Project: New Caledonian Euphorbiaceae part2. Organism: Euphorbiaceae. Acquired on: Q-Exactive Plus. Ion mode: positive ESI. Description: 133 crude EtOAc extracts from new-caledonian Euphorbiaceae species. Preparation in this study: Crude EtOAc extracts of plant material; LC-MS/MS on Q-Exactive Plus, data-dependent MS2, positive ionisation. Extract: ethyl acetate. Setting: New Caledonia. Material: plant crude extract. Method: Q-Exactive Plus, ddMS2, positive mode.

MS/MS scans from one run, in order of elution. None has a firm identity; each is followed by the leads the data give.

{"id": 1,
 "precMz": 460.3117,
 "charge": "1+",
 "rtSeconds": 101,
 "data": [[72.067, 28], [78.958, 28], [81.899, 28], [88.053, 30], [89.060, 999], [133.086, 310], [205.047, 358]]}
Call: Small ions: 133.086 C6H13O3+, 89.060 C4H9O2+. Possible markers: 133.086 (polyethylene glycol unit), 89.060 (polyethylene glycol unit). No confident formula. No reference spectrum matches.

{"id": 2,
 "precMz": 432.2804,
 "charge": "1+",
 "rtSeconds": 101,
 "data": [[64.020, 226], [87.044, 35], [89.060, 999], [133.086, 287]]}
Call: Small ions: 133.086 C6H13O3+, 89.060 C4H9O2+. Possible markers: 133.086 (polyethylene glycol unit), 89.060 (polyethylene glycol unit). No confident formula. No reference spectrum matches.

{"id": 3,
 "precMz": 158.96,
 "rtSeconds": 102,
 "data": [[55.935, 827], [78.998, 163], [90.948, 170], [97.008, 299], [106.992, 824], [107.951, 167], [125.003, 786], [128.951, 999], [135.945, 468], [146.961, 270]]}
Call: Reads as inorganic or metal-containing ion.

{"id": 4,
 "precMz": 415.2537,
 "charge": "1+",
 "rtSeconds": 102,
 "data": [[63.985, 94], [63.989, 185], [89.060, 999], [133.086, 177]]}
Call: Small ions: 133.086 C6H13O3+, 89.060 C4H9O2+. Possible markers: 133.086 (polyethylene glycol unit), 89.060 (polyethylene glycol unit). No confident formula. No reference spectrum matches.

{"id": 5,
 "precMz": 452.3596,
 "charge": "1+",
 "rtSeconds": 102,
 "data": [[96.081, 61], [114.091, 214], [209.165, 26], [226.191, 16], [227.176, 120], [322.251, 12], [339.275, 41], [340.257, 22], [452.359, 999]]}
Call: Small ions: 114.091 C6H12NO+, 96.081 C6H10N+. No confident formula. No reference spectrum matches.

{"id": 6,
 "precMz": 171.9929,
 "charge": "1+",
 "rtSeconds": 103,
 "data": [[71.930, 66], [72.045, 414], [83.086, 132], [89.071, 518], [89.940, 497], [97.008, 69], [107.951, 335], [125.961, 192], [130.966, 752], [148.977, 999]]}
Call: Reads as inorganic or metal-containing ion.

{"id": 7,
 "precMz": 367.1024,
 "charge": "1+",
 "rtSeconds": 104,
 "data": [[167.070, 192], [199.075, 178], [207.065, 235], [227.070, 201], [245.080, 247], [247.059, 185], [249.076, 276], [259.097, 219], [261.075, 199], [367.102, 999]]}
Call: No confident formula. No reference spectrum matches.

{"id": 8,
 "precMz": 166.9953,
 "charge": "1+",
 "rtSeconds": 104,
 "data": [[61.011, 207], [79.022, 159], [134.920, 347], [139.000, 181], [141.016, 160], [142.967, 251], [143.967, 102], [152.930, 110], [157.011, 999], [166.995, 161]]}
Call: No confident formula. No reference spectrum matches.
